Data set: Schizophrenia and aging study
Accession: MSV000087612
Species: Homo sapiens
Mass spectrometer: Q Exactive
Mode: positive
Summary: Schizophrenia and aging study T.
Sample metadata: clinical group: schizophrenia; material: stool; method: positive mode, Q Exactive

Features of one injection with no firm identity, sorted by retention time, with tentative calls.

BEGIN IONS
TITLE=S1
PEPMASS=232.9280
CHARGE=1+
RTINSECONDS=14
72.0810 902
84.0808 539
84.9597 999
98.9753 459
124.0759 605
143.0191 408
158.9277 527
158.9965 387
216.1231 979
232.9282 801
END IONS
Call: Mass differences fit C2H2O3 to 158.9277.

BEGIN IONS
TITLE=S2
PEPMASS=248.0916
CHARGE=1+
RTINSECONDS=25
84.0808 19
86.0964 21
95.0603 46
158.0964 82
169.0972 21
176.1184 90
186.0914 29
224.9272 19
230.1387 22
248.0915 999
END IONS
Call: Best ion formula, uncertain: C13H14NO4+. This scan alone may not settle the call.

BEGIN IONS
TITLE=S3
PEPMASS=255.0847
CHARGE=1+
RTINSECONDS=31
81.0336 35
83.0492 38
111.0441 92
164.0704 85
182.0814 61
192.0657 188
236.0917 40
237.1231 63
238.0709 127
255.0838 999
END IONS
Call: Fragments with one fitting formula: 111.0441 C6H7O2+, 83.0492 C5H7O+, 81.0336 C5H5O+.

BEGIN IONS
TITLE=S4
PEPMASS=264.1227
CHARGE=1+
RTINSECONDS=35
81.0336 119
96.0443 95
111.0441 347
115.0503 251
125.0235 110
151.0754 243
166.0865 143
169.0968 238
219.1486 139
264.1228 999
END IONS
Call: Fragments with one fitting formula: 125.0235 C6H5O3+, 115.0503 C4H7N2O2+, 111.0441 C6H7O2+, 96.0443 C5H6NO+, 81.0336 C5H5O+.

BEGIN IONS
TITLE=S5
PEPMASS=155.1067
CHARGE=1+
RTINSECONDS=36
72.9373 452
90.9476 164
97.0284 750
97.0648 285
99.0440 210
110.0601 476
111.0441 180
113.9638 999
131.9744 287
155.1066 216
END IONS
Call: Ion formula C9H15O2+; adduct and structure open. This scan alone may not settle the call. Much of the strong signal is not assigned to this ion.

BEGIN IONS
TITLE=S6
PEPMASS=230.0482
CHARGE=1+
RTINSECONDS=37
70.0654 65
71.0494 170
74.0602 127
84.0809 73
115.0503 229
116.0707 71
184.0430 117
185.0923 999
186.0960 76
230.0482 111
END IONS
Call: Best ion formula, uncertain: C9H12NO4S+. The call may need more than this one scan. Much of the strong signal is not assigned to this ion.

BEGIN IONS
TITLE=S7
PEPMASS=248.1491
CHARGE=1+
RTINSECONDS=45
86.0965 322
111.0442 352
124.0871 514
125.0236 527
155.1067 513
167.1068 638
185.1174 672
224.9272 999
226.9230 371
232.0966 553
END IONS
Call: C11H22NO5+; most likely C11H21NO5 as [M+H]+. No structure assigned. This scan alone may not settle the call.
Peaks:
- 185.1174: C10H17O3+
- 167.1068: C10H15O2+
- 155.1067: C9H15O2+
- 125.0236: C6H5O3+
- 111.0442: C6H7O2+
- 86.0965: C5H12N+

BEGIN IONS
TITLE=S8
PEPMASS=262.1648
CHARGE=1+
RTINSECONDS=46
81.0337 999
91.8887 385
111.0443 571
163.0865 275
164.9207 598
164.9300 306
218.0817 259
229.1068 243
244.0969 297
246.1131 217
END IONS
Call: Best ion formula, uncertain: C12H24NO5+.

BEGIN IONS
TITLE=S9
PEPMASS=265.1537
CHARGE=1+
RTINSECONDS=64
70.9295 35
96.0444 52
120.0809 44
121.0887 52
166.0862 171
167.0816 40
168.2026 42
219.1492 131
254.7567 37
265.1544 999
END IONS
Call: Best ion formula, uncertain: C14H21N2O3+. This scan alone may not settle the call.
Peaks:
- 265.1544: C14H21N2O3+ precursor
- 219.1492: C13H19N2O+
- 167.0816: C8H11N2O2+
- 166.0862: C9H12NO2+
- 121.0887: C8H11N+•
- 120.0809: C8H10N+
- 96.0444: C5H6NO+

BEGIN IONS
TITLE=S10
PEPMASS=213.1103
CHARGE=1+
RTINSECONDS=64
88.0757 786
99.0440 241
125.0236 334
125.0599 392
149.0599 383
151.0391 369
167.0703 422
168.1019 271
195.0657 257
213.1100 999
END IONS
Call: Fragments with one fitting formula: 99.0440 C5H7O2+, 88.0757 C4H10NO+.

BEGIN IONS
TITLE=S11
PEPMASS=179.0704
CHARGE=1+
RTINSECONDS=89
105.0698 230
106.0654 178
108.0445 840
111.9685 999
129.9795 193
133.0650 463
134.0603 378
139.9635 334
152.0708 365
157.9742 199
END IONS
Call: C10H11O3+; most likely C10H10O3 as [M+H]+. No structure assigned. Much of the strong signal is not assigned to this ion.

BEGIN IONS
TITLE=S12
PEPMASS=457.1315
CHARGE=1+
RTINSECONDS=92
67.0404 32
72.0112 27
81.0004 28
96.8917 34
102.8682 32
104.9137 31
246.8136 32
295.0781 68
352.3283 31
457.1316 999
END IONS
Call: Best ion formula, uncertain: C18H26NaO12+.

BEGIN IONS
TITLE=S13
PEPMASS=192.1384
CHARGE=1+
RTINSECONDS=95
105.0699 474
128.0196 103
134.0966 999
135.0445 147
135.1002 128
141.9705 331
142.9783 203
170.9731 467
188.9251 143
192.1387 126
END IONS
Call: C12H18NO+; most likely C12H17NO as [M+H]+. No structure assigned.

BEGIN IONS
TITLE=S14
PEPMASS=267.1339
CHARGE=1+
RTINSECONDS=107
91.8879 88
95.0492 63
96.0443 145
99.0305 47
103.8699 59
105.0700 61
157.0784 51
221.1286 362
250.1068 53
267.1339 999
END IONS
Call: C13H19N2O4+; most likely C13H18N2O4 as [M+H]+. No structure assigned.
Peaks:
- 267.1339: C13H19N2O4+ precursor
- 250.1068: C13H16NO4+
- 221.1286: C12H17N2O2+
- 105.0700: C8H9+
- 96.0443: C5H6NO+
- 95.0492: C6H7O+

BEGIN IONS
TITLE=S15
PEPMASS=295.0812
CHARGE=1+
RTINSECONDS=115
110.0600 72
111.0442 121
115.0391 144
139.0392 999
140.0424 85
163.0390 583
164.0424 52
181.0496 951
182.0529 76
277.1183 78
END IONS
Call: Best ion formula, uncertain: C14H15O7+.
Peaks:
- 181.0496: C9H9O4+
- 163.0390: C9H7O3+
- 139.0392: C7H7O3+
- 115.0391: C5H7O3+
- 111.0442: C6H7O2+

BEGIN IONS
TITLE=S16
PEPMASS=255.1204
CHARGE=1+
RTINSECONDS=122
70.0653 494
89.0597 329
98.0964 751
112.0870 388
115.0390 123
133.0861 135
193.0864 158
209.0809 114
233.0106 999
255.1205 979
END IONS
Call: Fragments with one fitting formula: 133.0861 C6H13O3+, 115.0390 C5H7O3+, 112.0870 C5H10N3+, 98.0964 C6H12N+, 89.0597 C4H9O2+, 70.0653 C4H8N+.

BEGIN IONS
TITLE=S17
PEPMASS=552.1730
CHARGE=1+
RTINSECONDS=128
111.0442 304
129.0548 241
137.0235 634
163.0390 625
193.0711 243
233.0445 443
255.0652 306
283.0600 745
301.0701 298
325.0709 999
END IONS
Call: Best ion formula, uncertain: C25H30NO13+.
Peaks:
- 325.0709: C18H13O6+
- 301.0701: C16H13O6+
- 283.0600: C16H11O5+
- 255.0652: C15H11O4+
- 233.0445: C12H9O5+
- 193.0711: C7H13O6+
- 163.0390: C9H7O3+
- 137.0235: C7H5O3+
- 129.0548: C6H9O3+
- 111.0442: C6H7O2+

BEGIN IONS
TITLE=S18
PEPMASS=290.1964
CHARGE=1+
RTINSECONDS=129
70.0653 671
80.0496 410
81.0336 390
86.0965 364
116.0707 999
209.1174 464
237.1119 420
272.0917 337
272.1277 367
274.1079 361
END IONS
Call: Best ion formula, uncertain: C14H28NO5+. This scan alone may not settle the call.
Peaks:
- 209.1174: C12H17O3+
- 116.0707: C5H10NO2+
- 86.0965: C5H12N+
- 81.0336: C5H5O+
- 80.0496: C5H6N+
- 70.0653: C4H8N+

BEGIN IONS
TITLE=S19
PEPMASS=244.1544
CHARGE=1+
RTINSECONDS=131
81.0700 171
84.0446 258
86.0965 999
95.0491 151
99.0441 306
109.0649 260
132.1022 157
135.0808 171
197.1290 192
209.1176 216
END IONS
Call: Best ion formula, uncertain: C12H22NO4+.
Peaks:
- 209.1176: C12H17O3+
- 135.0808: C9H11O+
- 132.1022: C6H14NO2+
- 109.0649: C7H9O+
- 99.0441: C5H7O2+
- 95.0491: C6H7O+
- 86.0965: C5H12N+
- 84.0446: C4H6NO+
- 81.0700: C6H9+

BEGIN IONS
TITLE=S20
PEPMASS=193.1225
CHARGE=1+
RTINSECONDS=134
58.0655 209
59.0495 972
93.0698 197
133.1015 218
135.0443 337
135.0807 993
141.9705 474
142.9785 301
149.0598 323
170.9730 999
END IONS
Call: Best ion formula, uncertain: C12H17O2+.
Peaks:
- 149.0598: C9H9O2+
- 135.0807: C9H11O+
- 135.0443: C8H7O2+
- 133.1015: C10H13+
- 93.0698: C7H9+
- 59.0495: C3H7O+

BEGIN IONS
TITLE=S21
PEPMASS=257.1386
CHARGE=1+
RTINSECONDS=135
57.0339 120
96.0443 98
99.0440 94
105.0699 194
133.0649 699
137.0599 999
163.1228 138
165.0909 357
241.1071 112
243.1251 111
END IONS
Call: Tentatively 2-[4-(3-Hydroxypropyl)-2-methoxyphenoxy]-1,3-propanediol, COc1cc(CCCO)ccc1OC(CO)CO (C13H20O5, [M+H]+).
Peaks:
- 241.1071: C12H17O5+
- 165.0909: C10H13O2+
- 137.0599: C8H9O2+
- 133.0649: C9H9O+
- 105.0699: C8H9+
- 99.0440: C5H7O2+
- 57.0339: C3H5O+
Candidates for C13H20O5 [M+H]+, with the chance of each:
- 2-[4-(3-Hydroxypropyl)-2-methoxyphenoxy]-1,3-propanediol, COc1cc(CCCO)ccc1OC(CO)CO (0.59)
- something else (0.41)

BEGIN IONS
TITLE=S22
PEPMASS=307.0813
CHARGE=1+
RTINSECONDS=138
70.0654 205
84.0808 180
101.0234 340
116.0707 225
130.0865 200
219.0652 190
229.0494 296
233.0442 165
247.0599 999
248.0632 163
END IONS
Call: Candidate ion formulas, none certain: C12H17N2NaO4P+ 0.24. Mass differences fit C2H4O2 to 247.0599. Fragments with one fitting formula: 130.0865 C6H12NO2+, 116.0707 C5H10NO2+, 101.0234 C4H5O3+, 84.0808 C5H10N+, 70.0654 C4H8N+.

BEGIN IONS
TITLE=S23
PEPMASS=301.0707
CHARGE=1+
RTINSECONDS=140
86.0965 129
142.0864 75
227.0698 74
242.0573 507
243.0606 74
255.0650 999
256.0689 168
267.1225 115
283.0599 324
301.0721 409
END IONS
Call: Mass differences fit H2O to 283.0599, CH2O2 to 255.0650. Fragments with one fitting formula: 142.0864 C7H12NO2+, 86.0965 C5H12N+.

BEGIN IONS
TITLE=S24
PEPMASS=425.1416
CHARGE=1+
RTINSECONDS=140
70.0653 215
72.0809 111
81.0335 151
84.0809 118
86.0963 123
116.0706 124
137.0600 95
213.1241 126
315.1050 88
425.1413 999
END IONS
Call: Fragments with one fitting formula: 116.0706 C5H10NO2+, 86.0963 C5H12N+, 84.0809 C5H10N+, 81.0335 C5H5O+, 72.0809 C4H10N+, 70.0653 C4H8N+.

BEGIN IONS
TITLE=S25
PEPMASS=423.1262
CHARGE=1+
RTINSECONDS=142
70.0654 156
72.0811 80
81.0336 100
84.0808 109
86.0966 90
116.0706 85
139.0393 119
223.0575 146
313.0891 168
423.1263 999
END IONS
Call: Fragments with one fitting formula: 139.0393 C7H7O3+, 116.0706 C5H10NO2+, 86.0966 C5H12N+, 84.0808 C5H10N+, 81.0336 C5H5O+, 72.0811 C4H10N+, 70.0654 C4H8N+.

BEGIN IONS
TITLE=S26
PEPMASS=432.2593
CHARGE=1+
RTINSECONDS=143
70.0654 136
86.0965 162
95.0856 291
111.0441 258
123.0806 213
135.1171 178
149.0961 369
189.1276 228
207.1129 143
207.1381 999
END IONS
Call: C21H38NO8+; most likely C21H34O8 as [M+NH4]+. No structure assigned.
Peaks:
- 207.1381: C13H19O2+
- 189.1276: C13H17O+
- 149.0961: C10H13O+
- 135.1171: C10H15+
- 123.0806: C8H11O+
- 111.0441: C6H7O2+
- 95.0856: C7H11+

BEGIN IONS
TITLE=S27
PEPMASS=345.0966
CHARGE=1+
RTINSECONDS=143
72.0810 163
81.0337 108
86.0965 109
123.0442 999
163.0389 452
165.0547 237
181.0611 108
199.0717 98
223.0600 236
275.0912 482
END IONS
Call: Fragments with one fitting formula: 123.0442 C7H7O2+, 86.0965 C5H12N+, 81.0337 C5H5O+, 72.0810 C4H10N+.

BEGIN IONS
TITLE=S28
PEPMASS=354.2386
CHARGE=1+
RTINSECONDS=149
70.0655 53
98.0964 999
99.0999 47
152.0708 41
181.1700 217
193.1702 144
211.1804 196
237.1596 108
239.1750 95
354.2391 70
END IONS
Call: C18H32N3O4+; most likely C18H31N3O4 as [M+H]+. No structure assigned.
Peaks:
- 354.2391: C18H32N3O4+ precursor
- 239.1750: C13H23N2O2+
- 237.1596: C13H21N2O2+
- 211.1804: C12H23N2O+
- 193.1702: C12H21N2+
- 181.1700: C11H21N2+
- 152.0708: C8H10NO2+
- 98.0964: C6H12N+
- 70.0655: C4H8N+

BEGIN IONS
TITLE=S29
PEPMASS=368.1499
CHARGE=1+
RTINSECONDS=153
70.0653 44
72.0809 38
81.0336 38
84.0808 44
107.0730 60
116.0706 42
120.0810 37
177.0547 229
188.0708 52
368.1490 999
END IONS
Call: Fragments with one fitting formula: 120.0810 C8H10N+, 116.0706 C5H10NO2+, 84.0808 C5H10N+, 81.0336 C5H5O+, 72.0809 C4H10N+, 70.0653 C4H8N+.

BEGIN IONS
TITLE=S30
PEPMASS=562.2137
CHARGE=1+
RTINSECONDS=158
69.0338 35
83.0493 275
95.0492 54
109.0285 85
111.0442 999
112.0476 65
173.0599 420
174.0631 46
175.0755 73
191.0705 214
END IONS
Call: Fragments with one fitting formula: 111.0442 C6H7O2+, 109.0285 C6H5O2+, 95.0492 C6H7O+, 83.0493 C5H7O+.

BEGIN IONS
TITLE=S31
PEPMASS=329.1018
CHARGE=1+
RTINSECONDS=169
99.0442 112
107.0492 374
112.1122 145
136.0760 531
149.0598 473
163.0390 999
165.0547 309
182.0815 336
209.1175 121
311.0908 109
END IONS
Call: C18H17O6+; most likely C18H16O6 as [M+H]+. No structure assigned.
Peaks:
- 311.0908: C18H15O5+
- 165.0547: C9H9O3+
- 163.0390: C9H7O3+
- 149.0598: C9H9O2+
- 107.0492: C7H7O+
- 99.0442: C5H7O2+

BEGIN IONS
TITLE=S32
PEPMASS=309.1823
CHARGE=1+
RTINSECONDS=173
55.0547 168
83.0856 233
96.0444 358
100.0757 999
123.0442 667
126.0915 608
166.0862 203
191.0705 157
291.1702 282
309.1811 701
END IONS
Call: Fragments with one fitting formula: 126.0915 C7H12NO+, 123.0442 C7H7O2+, 100.0757 C5H10NO+, 96.0444 C5H6NO+, 83.0856 C6H11+, 55.0547 C4H7+.

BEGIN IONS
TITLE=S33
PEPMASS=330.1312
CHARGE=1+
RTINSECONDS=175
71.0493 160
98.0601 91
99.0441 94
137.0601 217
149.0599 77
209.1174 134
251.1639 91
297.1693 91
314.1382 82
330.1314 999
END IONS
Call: Best ion formula, uncertain: C16H21NNaO5+.
Peaks:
- 330.1314: C16H21NNaO5+ precursor
- 209.1174: C12H17O3+
- 149.0599: C9H9O2+
- 137.0601: C8H9O2+
- 99.0441: C5H7O2+
- 98.0601: C5H8NO+
- 71.0493: C4H7O+

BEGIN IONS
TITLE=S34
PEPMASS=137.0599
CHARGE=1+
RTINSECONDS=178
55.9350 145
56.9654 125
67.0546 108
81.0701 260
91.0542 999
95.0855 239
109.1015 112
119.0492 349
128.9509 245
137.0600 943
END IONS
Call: Tentatively Phenylacetic acid, O=C(O)Cc1ccccc1 (C8H8O2, [M+H]+). This scan alone may not settle the call.
Peaks:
- 137.0600: C8H9O2+ precursor
- 119.0492: C8H7O+
- 91.0542: C7H7+
- 81.0701: C6H9+
- 67.0546: C5H7+
Candidates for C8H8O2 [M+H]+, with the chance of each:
- Phenylacetic acid, O=C(O)Cc1ccccc1 (0.64)
- 2'-Hydroxyacetophenone, CC(=O)c1ccccc1O (0.04)
- 3,4-Dihydroxystyrene, C=Cc1ccc(O)c(O)c1 (0.03)
- something else (0.29)
